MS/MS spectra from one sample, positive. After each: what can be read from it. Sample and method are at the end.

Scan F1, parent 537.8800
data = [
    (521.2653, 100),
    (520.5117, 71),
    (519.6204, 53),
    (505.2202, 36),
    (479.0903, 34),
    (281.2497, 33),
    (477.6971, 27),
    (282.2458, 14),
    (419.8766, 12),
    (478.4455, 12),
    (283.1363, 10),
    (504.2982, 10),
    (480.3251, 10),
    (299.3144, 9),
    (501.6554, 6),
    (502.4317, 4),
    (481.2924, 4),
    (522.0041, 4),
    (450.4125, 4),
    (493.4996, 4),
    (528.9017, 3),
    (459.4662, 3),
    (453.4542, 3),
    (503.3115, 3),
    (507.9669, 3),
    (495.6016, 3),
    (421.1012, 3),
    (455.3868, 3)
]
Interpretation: Reads as inorganic or metal-containing ion. This scan alone may not settle the call. Confidence 0.78. RT 82.2 min.

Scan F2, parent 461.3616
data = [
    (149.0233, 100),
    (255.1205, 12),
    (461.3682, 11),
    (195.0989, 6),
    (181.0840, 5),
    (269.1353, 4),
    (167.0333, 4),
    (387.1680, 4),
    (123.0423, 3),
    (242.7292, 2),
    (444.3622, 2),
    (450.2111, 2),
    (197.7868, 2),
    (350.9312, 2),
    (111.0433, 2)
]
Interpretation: C29H49O4+; most likely C29H48O4 as [M+H]+. No structure assigned. Likely class: Benzene and substituted derivatives. Confidence 0.89. RT 82.2 min.
Chance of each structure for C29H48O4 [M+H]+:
  1-O-decyl 2-O-undecyl benzene-1,2-dicarboxylate, CCCCCCCCCCCOC(=O)c1ccccc1C(=O)OCCCCCCCCCC (16%)
  2-henicosoxycarbonylbenzoic acid, CCCCCCCCCCCCCCCCCCCCCOC(=O)c1ccccc1C(=O)O (10%)
  2-O-heptan-2-yl 1-O-tetradecyl benzene-1,2-dicarboxylate, CCCCCCCCCCCCCCOC(=O)c1ccccc1C(=O)OC(C)CCCCC (3%)
  none of these (71%)
Peak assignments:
  149.0233 = C8H5O3+

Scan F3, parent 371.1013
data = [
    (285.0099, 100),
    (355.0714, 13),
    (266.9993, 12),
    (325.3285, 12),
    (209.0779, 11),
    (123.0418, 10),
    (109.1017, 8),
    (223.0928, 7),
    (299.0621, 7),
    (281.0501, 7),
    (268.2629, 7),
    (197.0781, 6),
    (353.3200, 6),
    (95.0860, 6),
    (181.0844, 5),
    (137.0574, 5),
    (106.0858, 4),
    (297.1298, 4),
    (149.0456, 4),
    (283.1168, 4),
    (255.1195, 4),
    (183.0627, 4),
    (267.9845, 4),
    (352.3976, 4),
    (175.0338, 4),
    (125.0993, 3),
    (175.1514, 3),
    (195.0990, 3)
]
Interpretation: By mass alone: 109.1017 C8H13+, 95.0860 C7H11+. No confident formula. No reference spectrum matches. RT 82.3 min.

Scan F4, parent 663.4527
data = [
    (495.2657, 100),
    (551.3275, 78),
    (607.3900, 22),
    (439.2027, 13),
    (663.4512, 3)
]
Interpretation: Likely Tris(2,4-di-tert-butylphenyl)phosphate, CC(C)(C)c1ccc(OP(=O)(Oc2ccc(C(C)(C)C)cc2C(C)(C)C)Oc2ccc(C(C)(C)C)cc2C(C)(C)C)c(C(C)(C)C)c1 (C42H63O4P, [M+H]+). Likely class: Organic phosphoric acids and derivatives. Confidence 0.80. RT 82.3 min.
Chance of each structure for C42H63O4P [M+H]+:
  Tris(2,4-di-tert-butylphenyl)phosphate, CC(C)(C)c1ccc(OP(=O)(Oc2ccc(C(C)(C)C)cc2C(C)(C)C)Oc2ccc(C(C)(C)C)cc2C(C)(C)C)c(C(C)(C)C)c1 (80%)
  tris(3,5-ditert-butylphenyl) phosphate, CC(C)(C)c1cc(OP(=O)(Oc2cc(C(C)(C)C)cc(C(C)(C)C)c2)Oc2cc(C(C)(C)C)cc(C(C)(C)C)c2)cc(C(C)(C)C)c1 (4%)
  none of these (16%)
Peak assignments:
  663.4512 = C42H64O4P+ precursor
  607.3900 = C38H56O4P+ loss of C4H8
  551.3275 = C34H48O4P+
  495.2657 = C30H40O4P+
  439.2027 = C26H32O4P+

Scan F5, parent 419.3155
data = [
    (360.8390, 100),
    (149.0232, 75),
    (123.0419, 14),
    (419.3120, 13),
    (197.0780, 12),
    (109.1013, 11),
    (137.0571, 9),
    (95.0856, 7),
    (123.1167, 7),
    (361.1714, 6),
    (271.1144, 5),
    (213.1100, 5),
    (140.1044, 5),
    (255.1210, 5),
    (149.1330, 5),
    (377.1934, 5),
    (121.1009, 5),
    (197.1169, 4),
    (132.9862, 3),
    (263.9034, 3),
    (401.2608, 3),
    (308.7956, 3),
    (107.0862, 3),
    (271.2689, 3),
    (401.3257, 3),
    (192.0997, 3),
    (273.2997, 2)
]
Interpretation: C26H43O4+; most likely C26H42O4 as [M+H]+. No structure assigned. RT 82.4 min.

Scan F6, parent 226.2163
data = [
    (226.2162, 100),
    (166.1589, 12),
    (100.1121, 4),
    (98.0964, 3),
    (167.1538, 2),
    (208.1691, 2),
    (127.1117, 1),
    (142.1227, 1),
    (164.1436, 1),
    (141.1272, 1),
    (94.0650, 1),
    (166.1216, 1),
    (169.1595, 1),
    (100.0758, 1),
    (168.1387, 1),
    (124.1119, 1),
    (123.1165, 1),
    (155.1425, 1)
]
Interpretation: C14H28NO+; most likely C14H27NO as [M+H]+. No structure assigned. Confidence 0.86. RT 82.4 min.
Peak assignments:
  226.2162 = C14H28NO+ precursor
  168.1387 = C10H18NO+ loss of C4H10
  166.1589 = C11H20N+ loss of C3H8O
  164.1436 = C11H18N+ loss of C3H10O
  155.1425 = C10H19O+ loss of C4H9N
  142.1227 = C8H16NO+ loss of C6H12
  141.1272 = C9H17O+ loss of C5H11N
  127.1117 = C8H15O+ loss of C6H13N
  124.1119 = C8H14N+
  123.1165 = C9H15+
  100.1121 = C6H14N+
  100.0758 = C5H10NO+
  98.0964 = C6H12N+
  94.0650 = C6H8N+

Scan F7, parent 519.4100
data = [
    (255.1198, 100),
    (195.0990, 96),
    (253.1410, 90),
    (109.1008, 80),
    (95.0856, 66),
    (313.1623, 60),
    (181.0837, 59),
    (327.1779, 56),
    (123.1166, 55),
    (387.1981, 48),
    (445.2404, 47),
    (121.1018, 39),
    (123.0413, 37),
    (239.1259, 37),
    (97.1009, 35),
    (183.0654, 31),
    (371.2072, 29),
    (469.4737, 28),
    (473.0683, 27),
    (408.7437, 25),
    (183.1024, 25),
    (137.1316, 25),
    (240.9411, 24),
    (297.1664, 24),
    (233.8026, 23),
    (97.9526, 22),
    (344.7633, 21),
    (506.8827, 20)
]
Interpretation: By mass alone: 123.1166 C9H15+, 121.1018 C9H13+, 109.1008 C8H13+, 97.1009 C7H13+, 95.0856 C7H11+. No confident formula. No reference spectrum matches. RT 82.4 min.

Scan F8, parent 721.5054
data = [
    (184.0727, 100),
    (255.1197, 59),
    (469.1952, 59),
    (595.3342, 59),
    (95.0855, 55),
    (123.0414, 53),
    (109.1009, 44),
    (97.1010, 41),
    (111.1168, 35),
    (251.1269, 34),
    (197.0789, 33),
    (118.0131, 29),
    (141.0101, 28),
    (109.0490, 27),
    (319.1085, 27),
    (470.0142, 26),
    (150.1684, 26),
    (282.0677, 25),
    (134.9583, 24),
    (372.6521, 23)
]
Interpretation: By mass alone: 111.1168 C8H15+, 109.1009 C8H13+, 109.0490 C3H9O4+, 97.1010 C7H13+, 95.0855 C7H11+. No confident formula. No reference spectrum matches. RT 82.5 min.

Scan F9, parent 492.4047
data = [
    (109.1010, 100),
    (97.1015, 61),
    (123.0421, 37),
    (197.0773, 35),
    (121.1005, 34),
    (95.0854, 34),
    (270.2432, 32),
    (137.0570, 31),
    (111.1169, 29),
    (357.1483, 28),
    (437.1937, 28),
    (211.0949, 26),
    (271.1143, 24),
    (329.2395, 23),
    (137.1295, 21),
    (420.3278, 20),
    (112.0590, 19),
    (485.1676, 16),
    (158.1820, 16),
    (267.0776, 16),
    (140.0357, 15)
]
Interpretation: Best ion formula, uncertain: C30H54NO4+. RT 82.5 min.

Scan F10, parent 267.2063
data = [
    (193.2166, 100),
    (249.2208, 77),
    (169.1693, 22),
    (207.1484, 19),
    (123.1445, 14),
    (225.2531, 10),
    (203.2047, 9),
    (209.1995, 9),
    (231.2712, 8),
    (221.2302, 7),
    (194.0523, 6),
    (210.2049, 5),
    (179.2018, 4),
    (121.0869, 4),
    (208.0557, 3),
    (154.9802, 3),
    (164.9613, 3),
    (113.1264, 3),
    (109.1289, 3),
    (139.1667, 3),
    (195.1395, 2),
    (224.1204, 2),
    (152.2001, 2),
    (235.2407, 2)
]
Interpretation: The ion is C15H27N2O2+. This scan alone may not settle the call. Much of the strong signal is not assigned to this ion. RT 82.5 min.

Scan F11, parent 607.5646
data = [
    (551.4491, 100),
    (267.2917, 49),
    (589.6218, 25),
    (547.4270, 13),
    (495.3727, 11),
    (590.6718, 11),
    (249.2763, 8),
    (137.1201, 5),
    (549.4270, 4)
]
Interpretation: The ion is C39H75O4+. This scan alone may not settle the call. RT 82.7 min.

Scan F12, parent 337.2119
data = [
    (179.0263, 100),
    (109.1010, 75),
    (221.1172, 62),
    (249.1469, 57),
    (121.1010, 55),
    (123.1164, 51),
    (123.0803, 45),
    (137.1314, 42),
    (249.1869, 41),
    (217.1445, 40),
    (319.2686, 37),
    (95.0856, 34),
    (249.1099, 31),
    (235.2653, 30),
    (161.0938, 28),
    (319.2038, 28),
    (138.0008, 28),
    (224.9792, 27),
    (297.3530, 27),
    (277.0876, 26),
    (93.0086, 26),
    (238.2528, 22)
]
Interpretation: By mass alone: 123.1164 C9H15+, 121.1010 C9H13+, 109.1010 C8H13+, 95.0856 C7H11+. No confident formula. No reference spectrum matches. RT 82.7 min.

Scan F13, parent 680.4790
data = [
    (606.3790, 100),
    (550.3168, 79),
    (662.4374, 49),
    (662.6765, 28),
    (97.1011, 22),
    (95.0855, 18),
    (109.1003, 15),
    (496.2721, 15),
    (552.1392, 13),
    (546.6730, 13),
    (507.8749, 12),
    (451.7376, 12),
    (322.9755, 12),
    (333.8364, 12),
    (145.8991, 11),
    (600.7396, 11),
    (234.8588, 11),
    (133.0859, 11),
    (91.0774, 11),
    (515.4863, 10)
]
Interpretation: Best ion formula, uncertain: C42H67NO4P+. Another ion of the same compound would help confirm this. RT 82.7 min.

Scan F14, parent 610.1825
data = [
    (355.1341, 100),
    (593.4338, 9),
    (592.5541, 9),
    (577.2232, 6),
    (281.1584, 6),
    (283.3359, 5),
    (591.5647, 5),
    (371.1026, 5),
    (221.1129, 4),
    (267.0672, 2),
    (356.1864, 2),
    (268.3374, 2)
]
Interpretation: Reads as siloxane background ion. This scan alone may not settle the call. Confidence 0.93. RT 82.7 min.

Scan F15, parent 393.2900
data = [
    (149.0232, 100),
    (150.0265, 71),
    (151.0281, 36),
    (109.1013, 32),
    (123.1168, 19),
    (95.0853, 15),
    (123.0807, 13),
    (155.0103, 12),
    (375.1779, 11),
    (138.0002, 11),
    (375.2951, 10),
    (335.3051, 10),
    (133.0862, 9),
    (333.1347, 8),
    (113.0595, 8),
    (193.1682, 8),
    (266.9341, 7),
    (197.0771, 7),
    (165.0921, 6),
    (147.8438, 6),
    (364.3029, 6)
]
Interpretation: By mass alone: 133.0862 C6H13O3+, 123.1168 C9H15+, 109.1013 C8H13+, 95.0853 C7H11+. No confident formula. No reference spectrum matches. RT 82.8 min.

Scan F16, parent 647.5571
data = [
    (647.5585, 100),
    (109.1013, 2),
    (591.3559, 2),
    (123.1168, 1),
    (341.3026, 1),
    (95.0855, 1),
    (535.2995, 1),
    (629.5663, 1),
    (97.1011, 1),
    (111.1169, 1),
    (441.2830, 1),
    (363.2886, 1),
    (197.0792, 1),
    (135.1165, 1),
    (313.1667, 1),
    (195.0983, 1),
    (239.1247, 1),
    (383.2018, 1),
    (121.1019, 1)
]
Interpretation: C39H76NaO5+; most likely C39H76O5 as [M+Na]+. No structure assigned. Likely class: Glycerolipids. Confidence 0.96. RT 82.8 min.
Peak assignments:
  647.5585 = C39H76NaO5+ precursor
  363.2886 = C21H40NaO3+
  239.1247 = C11H20NaO4+
  197.0792 = C8H14NaO4+
  195.0983 = C9H16NaO3+
  135.1165 = C10H15+
  123.1168 = C9H15+
  121.1019 = C9H13+
  111.1169 = C8H15+
  109.1013 = C8H13+
  97.1011 = C7H13+
  95.0855 = C7H11+

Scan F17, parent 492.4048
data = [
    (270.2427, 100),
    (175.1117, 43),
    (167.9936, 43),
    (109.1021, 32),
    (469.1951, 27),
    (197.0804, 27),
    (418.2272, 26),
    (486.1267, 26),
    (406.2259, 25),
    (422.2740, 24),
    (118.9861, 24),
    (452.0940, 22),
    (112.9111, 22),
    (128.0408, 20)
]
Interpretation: Best ion formula, uncertain: C30H54NO4+. RT 82.8 min.

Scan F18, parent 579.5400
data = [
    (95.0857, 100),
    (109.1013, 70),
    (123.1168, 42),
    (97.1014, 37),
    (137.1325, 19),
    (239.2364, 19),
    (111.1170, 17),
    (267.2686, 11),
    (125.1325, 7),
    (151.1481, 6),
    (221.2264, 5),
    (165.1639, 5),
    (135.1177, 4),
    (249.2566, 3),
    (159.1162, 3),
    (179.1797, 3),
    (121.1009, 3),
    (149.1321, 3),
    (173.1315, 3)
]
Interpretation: By mass alone: 165.1639 C12H21+, 151.1481 C11H19+, 137.1325 C10H17+, 125.1325 C9H17+, 123.1168 C9H15+, 111.1170 C8H15+, 109.1013 C8H13+, 97.1014 C7H13+, 95.0857 C7H11+. No confident formula. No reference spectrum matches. RT 82.9 min.

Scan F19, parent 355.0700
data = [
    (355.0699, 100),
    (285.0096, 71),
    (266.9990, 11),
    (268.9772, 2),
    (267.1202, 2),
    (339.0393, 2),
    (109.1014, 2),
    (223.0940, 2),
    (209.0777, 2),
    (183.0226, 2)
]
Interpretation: Reads as siloxane background ion. Confidence 0.95. RT 82.9 min.

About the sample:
Species: Mus musculus; MERS coronavirus
MS platform: LTQ Orbitrap Velos
Run details: method: lipidomics LC-MS/MS positive mode, LTQ Orbitrap Velos, HSS T3; treatment: icMERS-CoV MA1 infection, 5x10^4 pfu; dose: 5x10^4 pfu; material: lung; time: day 7; strain: C57BL/6J-hDPP4
Dataset: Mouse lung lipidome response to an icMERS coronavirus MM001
